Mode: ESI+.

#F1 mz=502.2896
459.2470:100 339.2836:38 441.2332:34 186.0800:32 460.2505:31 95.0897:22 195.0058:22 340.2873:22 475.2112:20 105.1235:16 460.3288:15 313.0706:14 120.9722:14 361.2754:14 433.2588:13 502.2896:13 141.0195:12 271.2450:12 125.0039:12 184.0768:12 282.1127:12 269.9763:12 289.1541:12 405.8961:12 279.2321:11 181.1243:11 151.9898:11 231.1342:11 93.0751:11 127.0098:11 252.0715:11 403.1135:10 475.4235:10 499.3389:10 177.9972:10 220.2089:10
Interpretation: The ion is C23H46NNaO7P+. Elutes at 6.9 min.

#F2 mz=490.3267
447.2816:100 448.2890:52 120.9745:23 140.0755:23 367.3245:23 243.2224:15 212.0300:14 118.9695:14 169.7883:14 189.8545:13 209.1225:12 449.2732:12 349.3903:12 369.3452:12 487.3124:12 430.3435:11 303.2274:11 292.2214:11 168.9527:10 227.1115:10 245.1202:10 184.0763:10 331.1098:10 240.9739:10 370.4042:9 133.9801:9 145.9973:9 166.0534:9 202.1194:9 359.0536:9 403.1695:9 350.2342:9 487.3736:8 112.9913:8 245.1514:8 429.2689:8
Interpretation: Best ion formula, uncertain: C23H50NNaO6P+. This scan alone may not settle the call. Elutes at 7.6 min.

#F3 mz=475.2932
307.1080:100[C16H20O4P+ loss of C12H24] 251.0478:91 363.1704:40[C20H28O4P+ loss of C8H16] 364.1712:25 309.1185:10 52.9119:9 119.0908:8 472.3362:8 100.0824:8 443.2598:8 86.1080:8 116.0798:8 175.0184:8 419.2266:8 434.2855:7 205.1943:7[C15H25+] 415.2890:7 471.3234:7 147.1161:7[C11H15+] 161.1390:7 333.1310:7 108.0951:7 183.9171:7 111.1228:7 150.9037:7 264.2746:7 286.1334:7 293.2926:7 341.3050:7 348.1582:7 458.3294:6 127.0165:6 253.8767:6 343.1794:6 253.2531:6[C17H33O+] 472.2776:6
Interpretation: Best ion formula, uncertain: C28H44O4P+. This scan alone may not settle the call. Elutes at 8.7 min.
Candidates for C28H43O4P [M+H]+, with the chance of each: bis(4-tert-butylphenyl) 2-ethylhexyl phosphate, CCCCC(CC)COP(=O)(Oc1ccc(C(C)(C)C)cc1)Oc1ccc(C(C)(C)C)cc1, p=0.24; CC(C)(C)CC(C)(C)c1ccc(OP(=O)(O)Oc2ccc(C(C)(C)CC(C)(C)C)cc2)cc1, p=0.19; bis(4-octylphenyl) hydrogen phosphate, CCCCCCCCc1ccc(OP(=O)(O)Oc2ccc(CCCCCCCC)cc2)cc1, p=0.04; 2-hexyldecyl diphenyl phosphate, CCCCCCCCC(CCCCCC)COP(=O)(Oc1ccccc1)Oc1ccccc1, p=0.03; bis(2,4-ditert-butylphenyl) hydrogen phosphate, CC(C)(C)c1ccc(OP(=O)(O)Oc2ccc(C(C)(C)C)cc2C(C)(C)C)c(C(C)(C)C)c1, p=0.03; other, p=0.47

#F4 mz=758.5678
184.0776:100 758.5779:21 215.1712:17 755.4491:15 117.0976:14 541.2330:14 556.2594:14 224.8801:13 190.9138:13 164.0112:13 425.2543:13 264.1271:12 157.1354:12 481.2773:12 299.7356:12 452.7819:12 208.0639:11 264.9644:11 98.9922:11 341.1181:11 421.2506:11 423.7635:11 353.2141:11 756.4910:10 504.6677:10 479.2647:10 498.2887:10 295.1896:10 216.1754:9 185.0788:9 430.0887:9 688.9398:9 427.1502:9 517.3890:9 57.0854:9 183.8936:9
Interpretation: The ion is C42H81NO8P+. Much of the strong signal is not assigned to this ion. Elutes at 11.3 min.

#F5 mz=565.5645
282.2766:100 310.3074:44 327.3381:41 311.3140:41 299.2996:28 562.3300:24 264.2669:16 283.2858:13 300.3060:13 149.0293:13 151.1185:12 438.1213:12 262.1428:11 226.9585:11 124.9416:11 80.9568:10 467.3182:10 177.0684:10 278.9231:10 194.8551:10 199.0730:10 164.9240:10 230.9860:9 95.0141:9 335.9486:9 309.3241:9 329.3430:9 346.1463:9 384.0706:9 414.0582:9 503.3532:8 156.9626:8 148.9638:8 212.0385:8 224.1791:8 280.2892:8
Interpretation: Best ion formula, uncertain: C36H73N2O2+. Elutes at 10.9 min.

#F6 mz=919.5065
471.2477:100 472.2514:28 470.1680:6 473.2410:6 337.2745:4[C21H37O3+] 303.9895:4 337.0174:4 303.1479:4 799.0207:3 433.7309:3 134.9874:3 323.9081:3 444.1732:3 243.9640:3 663.8337:3 431.3166:3 450.3472:3 538.4100:3 613.1866:3 75.0717:3 471.3511:3 475.2722:3 537.3962:3 632.1594:3 898.6026:3 919.4953:3 386.8421:3 394.3496:3 452.4970:3 469.2288:3 246.2357:3 306.2673:3 430.7965:3 216.0432:3 301.0576:3 353.6652:3
Interpretation: Best ion formula, uncertain: C44H82NaO14P2+. Another ion of the same compound would help confirm this. Elutes at 7.3 min.

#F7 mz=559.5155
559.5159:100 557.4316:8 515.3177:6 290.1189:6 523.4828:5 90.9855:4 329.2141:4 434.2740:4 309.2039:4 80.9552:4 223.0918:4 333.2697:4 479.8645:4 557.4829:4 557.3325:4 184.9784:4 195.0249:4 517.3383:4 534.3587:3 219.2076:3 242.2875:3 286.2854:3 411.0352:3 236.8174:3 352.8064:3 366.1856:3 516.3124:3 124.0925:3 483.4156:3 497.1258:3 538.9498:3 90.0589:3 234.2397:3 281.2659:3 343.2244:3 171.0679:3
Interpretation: Best ion formula, uncertain: C34H68N2NaO2+. Another ion of the same compound would help confirm this. Elutes at 10.9 min.

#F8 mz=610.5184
264.2697:100[C18H34N+] 282.3180:46 265.2741:36 282.2775:17[C18H36NO+] 521.5741:12 213.1348:11 199.2309:10 252.2695:10[C17H34N+] 284.3328:10[C19H42N+] 592.5038:10 608.6682:10 512.8049:10 242.1640:10 286.8376:9 443.2097:9 316.3477:9 574.4960:9[C40H64NO+ loss of 2 H2O] 608.5675:9 243.2293:9 296.3312:9[C20H42N+] 237.1176:8 285.2675:8 310.3235:8 123.0497:8 373.3185:8 124.0461:8 309.3185:8 226.9594:8 283.3181:8 550.6146:8 213.1116:8 222.1874:8 305.1663:7 441.3453:7 443.3353:7 607.5405:7
Interpretation: Likely the lipid Cer 40:7;O2 (C40H67NO3, [M+H]+). Elutes at 11.2 min.

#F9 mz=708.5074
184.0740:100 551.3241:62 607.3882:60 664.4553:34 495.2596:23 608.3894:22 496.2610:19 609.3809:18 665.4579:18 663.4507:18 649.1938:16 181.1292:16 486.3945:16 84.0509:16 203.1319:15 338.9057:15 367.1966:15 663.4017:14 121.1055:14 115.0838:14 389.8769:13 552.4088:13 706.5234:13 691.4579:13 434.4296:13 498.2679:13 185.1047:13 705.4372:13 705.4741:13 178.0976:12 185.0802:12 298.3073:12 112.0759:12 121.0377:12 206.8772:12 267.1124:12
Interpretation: Precursor loses C2H7N to 663.4507. By mass alone: 112.0759 C6H10NO+. Elutes at 10.0 min.

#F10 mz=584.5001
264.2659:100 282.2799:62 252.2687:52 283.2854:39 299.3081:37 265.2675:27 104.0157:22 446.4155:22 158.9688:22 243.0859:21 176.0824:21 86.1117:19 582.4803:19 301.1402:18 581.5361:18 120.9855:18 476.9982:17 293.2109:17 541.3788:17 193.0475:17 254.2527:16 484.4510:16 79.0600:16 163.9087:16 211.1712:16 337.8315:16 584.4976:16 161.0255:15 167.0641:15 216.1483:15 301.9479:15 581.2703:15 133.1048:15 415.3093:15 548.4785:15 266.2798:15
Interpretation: Precursor loses 2 H2O to 548.4785. Elutes at 10.9 min.

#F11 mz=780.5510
184.0767:100[C12H10NO+] 780.5576:18[precursor] 597.4901:11 637.5200:10 721.4756:10 185.0834:9 125.0086:7 86.1045:7 722.4863:6 524.3046:5 339.3097:5 219.8141:4 598.4843:4 88.9494:4 184.0374:4[C4H11NO5P+] 87.0551:4 75.9232:4 638.5193:4 285.8213:4 149.1364:4 385.2668:4 118.0953:4 321.9330:4 465.2289:4 280.9725:4 386.2719:4 387.2888:4 763.5032:4 777.4852:4 777.5779:4 117.1038:3 153.0554:3 197.8023:3 203.1411:3 599.4937:3 719.4472:3
Interpretation: Likely the lipid PC 36:5 (C44H78NO8P, [M+H]+). Elutes at 10.4 min.

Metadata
Sample origin: Mus musculus
Instrument: maXis
Sex: female
Genotype: germ free
Extract: ethanol-water (9:1)
Health: healthy
Method: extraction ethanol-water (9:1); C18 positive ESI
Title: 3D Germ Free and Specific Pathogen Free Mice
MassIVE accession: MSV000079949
